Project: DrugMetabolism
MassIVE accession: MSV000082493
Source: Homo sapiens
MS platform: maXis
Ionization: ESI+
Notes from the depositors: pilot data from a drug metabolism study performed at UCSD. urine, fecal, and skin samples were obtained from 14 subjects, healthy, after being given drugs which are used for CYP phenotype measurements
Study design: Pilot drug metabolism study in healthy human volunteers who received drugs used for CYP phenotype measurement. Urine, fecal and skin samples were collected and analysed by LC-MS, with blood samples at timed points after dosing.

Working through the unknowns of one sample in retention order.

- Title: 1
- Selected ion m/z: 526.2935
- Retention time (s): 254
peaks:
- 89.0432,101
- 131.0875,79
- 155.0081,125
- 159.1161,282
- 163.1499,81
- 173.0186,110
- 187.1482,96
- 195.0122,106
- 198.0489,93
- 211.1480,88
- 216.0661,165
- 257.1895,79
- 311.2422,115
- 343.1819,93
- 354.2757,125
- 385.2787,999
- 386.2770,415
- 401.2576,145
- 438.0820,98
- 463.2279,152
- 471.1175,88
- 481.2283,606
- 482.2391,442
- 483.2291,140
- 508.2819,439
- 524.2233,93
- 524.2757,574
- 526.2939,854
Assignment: Ion formula probably C27H45NO7P+.

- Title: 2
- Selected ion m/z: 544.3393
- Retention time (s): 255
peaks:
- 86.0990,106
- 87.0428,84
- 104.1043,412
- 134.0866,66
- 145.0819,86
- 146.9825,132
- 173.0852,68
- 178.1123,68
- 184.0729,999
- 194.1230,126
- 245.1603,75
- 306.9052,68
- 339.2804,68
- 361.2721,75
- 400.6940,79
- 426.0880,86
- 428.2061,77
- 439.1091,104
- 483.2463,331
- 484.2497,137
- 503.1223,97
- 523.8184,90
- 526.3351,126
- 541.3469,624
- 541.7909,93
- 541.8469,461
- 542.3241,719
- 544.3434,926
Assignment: Likely formula C28H50NO7P ([M+H]+, ion C28H51NO7P+).

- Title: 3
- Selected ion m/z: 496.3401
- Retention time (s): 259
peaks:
- 137.1314,48 "C10H17+"
- 142.9368,37
- 157.0034,67 "C6H6O3P+"
- 166.0722,66
- 166.1056,58 "C6H16NO4+"
- 184.0304,34
- 184.0735,999
- 219.1557,48
- 246.1707,42 "C12H24NO4+"
- 261.0443,41
- 265.0953,39
- 278.9049,50
- 320.9243,53
- 335.2234,34
- 337.0838,42
- 358.8366,34
- 359.8510,48
- 385.1782,52
- 395.3514,53
- 416.8729,44
- 422.0342,76
- 437.2070,44
- 438.1937,42
- 439.1294,39
- 457.2617,58
- 471.2525,44
- 478.3441,48
- 493.2242,42
Assignment: Ion formula probably C24H51NO7P+. (p = 0.79)

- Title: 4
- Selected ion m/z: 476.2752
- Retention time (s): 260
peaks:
- 103.0712,84
- 141.1269,92 "C9H17O+"
- 145.9969,78 "C2H6NNaO3P+"
- 149.0975,81 "C10H13O+"
- 195.0064,103
- 244.1459,123
- 261.2119,56
- 294.0075,61
- 313.2654,67
- 314.2796,64
- 330.7711,87
- 333.2147,78
- 373.2196,78
- 381.2437,128
- 391.7010,73
- 393.3158,84
- 394.1553,84
- 407.2854,70
- 414.2649,61 "C18H41NO7P+ (C3H3Na lost)"
- 415.2454,103
- 416.2347,123
- 433.1763,70
- 433.2327,999 "C19H39NaO7P+ (C2H5N lost)"
- 434.2378,625
- 449.2009,84
- 459.2976,59
- 461.1844,73
- 476.2717,991 "C21H44NNaO7P+ (precursor)"
Assignment: Tentatively the lipid LPE 16:0 (C21H44NO7P, [M+Na]+). (p = 0.67)

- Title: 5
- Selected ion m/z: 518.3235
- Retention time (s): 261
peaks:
- 104.1067,688 "C5H14NO+"
- 105.1151,73
- 139.0366,67 "C5H8NaO3+"
- 146.9822,178
- 147.1015,71 "C7H15O3+"
- 157.1007,60 "C12H13+"
- 160.9024,51
- 184.0713,54
- 193.1120,51
- 194.8590,60
- 195.0046,94
- 221.1520,56
- 229.0256,49
- 283.8429,47
- 314.2735,99
- 322.0603,69
- 343.2054,62
- 377.1529,77
- 415.2244,62
- 441.4546,54
- 455.2147,75
- 459.2463,755 "C21H41NaO7P+ (C3H9N lost)"
- 460.2439,242 "C20H40NNaO7P+ (C4H10 lost)"
- 461.2561,67
- 463.1883,49
- 473.2930,52
- 498.8020,51
- 518.3207,999 "C24H50NNaO7P+ (precursor)"
Assignment: Likely the lipid LPC 16:0 (C24H50NO7P, [M+Na]+). (p = 0.76)

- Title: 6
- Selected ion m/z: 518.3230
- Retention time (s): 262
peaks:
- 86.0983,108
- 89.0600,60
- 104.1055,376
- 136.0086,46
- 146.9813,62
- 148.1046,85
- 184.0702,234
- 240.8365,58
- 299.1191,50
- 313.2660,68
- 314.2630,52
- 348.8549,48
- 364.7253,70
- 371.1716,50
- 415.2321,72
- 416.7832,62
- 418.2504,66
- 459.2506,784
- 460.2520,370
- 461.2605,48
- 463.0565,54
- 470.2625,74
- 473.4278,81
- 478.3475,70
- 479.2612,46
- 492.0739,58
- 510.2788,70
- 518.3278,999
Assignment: Losses from the precursor: C3H9N to 459.2506. By mass alone: 104.1055 C5H14NO+, 89.0600 C4H9O2+. Formula candidates: C24H50NNaO7P+ (score 0.20, explains 61%). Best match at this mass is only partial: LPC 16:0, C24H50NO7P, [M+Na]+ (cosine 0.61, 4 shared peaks). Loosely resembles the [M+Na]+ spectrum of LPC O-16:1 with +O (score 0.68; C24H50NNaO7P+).

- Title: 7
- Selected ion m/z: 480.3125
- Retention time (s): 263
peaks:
- 87.0790,106 "C5H11O+"
- 89.0616,142
- 94.0687,129
- 123.0160,90
- 133.0865,135 "C6H13O3+"
- 164.1176,142
- 179.1188,139
- 180.1197,151
- 199.8811,87
- 203.1629,100 "C11H23O3+"
- 205.1451,100
- 209.1499,81
- 266.2515,126
- 277.1801,87
- 295.9325,103
- 307.2100,106
- 339.2885,999 "C21H39O3+"
- 344.0934,139
- 379.3384,158
- 383.2536,84 "C18H40O6P+ (C5H7NO lost)"
- 408.8145,90
- 419.1296,90
- 423.1817,119
- 443.2805,97
- 455.1621,90
- 463.1926,87
- 463.3174,148
- 478.3098,87
Assignment: Ion formula C23H47NO7P+; adduct and structure open. Class: Glycerophospholipids. A better scan would help confirm this. (p = 0.92)

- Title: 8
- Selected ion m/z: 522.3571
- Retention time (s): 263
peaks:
- 99.0788,84 "C6H11O+"
- 124.9957,56
- 140.9092,54
- 145.1269,59
- 146.1182,75 "C7H16NO2+"
- 151.0878,81
- 184.0720,999 "C5H15NO4P+"
- 195.0598,54
- 196.8671,71
- 208.1393,79
- 219.1181,52 "C17H15+"
- 237.8887,73
- 261.1866,58 "C17H25O2+"
- 276.0117,50
- 325.2053,61
- 353.2324,58
- 359.3164,81 "C21H43O4+"
- 409.1651,46
- 412.7850,52
- 425.1393,50
- 442.2948,46 "C20H45NO7P+ (C6H8 lost)"
- 460.2588,65
- 465.2075,63
- 477.2656,61
- 519.3277,63
- 519.7928,59
- 519.8308,96
- 520.3293,270
Assignment: Ion formula probably C26H53NO7P+. Class: Glycerophospholipids. (p = 0.76)

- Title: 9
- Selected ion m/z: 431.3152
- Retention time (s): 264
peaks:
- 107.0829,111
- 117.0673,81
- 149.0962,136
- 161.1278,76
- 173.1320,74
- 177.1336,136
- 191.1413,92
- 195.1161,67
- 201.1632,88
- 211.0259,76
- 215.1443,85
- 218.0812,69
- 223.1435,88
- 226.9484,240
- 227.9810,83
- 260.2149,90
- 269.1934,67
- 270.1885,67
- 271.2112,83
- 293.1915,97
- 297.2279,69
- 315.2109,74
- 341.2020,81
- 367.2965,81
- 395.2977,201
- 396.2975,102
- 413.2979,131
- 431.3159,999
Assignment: Ion formula probably C27H43O4+.

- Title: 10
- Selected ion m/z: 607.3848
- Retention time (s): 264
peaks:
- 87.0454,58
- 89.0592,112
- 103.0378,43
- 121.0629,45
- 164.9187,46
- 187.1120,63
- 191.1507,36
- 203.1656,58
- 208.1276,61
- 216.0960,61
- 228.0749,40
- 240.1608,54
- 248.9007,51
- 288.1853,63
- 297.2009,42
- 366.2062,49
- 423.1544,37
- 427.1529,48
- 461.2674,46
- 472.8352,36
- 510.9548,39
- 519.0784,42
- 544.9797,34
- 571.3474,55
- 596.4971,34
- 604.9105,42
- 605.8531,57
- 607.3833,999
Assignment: By mass alone: 103.0378 C4H7O3+, 89.0592 C4H9O2+, 87.0454 C4H7O2+.

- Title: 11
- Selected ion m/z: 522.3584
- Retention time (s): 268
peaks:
- 83.0858,41 "C6H11+"
- 101.0934,34
- 104.1066,127 "C5H14NO+"
- 104.1338,45
- 124.9962,33
- 180.1081,40
- 184.0723,356 "C5H15NO4P+"
- 185.0715,56
- 231.1401,61
- 274.9220,41
- 283.2421,50 "C21H31+"
- 293.2008,70
- 309.2748,43 "C20H37O2+"
- 339.2874,53 "C21H39O3+"
- 390.2194,39
- 405.1063,33
- 411.3172,34
- 437.1310,36
- 476.2749,50
- 479.3124,32 "C24H48O7P+ (C2H5N lost)"
- 486.0807,35
- 505.3493,127
- 519.3264,145
- 519.8328,173
- 519.9786,59
- 520.2385,32
- 520.3361,73
- 522.3557,999 "C26H53NO7P+ (precursor)"
Assignment: Ion formula probably C26H53NO7P+. (p = 0.58)

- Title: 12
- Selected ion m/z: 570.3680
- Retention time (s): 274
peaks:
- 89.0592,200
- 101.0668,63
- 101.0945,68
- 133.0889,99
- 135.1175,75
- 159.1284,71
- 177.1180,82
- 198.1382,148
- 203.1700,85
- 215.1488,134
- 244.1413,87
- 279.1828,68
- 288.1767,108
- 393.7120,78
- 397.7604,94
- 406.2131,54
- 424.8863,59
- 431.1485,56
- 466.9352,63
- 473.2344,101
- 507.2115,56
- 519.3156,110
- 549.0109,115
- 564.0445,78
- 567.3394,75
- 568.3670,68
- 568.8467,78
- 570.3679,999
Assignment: By mass alone: 135.1175 C10H15+, 89.0592 C4H9O2+.

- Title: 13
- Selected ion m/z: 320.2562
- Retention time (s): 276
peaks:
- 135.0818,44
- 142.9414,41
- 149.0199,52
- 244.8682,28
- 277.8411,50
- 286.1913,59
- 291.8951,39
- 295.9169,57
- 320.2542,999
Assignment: Ion formula probably C20H34NO2+. A better scan would help confirm this.

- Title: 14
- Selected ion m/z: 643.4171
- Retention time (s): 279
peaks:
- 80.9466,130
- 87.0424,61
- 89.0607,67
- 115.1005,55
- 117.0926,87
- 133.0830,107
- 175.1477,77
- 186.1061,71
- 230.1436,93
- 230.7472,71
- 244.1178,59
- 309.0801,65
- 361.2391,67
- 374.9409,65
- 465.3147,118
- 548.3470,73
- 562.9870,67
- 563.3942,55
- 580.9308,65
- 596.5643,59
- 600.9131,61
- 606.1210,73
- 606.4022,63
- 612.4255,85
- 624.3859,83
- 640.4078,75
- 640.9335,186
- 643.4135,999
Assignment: By mass alone: 89.0607 C4H9O2+, 87.0424 C4H7O2+.

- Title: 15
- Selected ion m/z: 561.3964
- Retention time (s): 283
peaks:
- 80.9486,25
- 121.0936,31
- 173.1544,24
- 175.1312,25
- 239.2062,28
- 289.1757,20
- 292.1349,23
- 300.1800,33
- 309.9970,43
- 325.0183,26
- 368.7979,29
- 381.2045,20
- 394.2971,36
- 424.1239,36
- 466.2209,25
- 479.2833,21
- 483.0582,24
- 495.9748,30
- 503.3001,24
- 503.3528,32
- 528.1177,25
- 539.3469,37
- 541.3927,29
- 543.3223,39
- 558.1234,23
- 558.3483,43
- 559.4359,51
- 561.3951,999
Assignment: Ion formula probably C28H58NaO9+. A better scan would help confirm this.

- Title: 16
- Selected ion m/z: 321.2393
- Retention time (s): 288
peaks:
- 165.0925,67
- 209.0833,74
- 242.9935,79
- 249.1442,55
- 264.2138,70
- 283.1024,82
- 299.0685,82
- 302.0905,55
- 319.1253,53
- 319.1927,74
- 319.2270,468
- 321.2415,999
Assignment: Ion formula probably C20H33O3+. A better scan would help confirm this.

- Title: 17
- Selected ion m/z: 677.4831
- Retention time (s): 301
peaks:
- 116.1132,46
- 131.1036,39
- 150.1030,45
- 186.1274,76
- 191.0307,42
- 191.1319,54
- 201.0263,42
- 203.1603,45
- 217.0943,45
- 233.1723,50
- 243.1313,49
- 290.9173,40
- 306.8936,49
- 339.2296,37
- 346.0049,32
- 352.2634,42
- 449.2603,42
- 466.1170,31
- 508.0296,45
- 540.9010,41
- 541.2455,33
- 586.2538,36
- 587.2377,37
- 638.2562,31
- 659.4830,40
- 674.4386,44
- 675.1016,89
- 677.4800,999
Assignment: Ion formula C34H70NaO11+; adduct and structure open. Another ion of the same compound would help confirm this.

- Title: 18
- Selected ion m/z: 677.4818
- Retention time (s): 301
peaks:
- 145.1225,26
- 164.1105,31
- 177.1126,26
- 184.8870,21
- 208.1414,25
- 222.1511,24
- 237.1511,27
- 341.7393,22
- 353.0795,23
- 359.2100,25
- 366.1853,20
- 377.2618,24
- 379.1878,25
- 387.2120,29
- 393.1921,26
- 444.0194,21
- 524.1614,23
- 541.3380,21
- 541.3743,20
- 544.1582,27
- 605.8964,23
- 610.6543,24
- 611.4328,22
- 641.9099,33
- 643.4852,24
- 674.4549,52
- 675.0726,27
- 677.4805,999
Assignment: Ion formula probably C34H70NaO11+. Another ion of the same compound would help confirm this.

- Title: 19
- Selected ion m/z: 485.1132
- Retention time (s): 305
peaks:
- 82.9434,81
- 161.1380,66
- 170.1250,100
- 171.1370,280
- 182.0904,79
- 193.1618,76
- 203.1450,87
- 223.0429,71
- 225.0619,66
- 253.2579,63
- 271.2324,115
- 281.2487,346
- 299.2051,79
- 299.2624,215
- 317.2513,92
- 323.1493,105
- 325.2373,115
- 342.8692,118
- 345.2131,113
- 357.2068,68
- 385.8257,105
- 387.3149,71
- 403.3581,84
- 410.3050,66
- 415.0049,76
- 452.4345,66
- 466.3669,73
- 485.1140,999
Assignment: Ion formula probably C23H21F3N2NaO3S+. Another ion of the same compound would help confirm this.
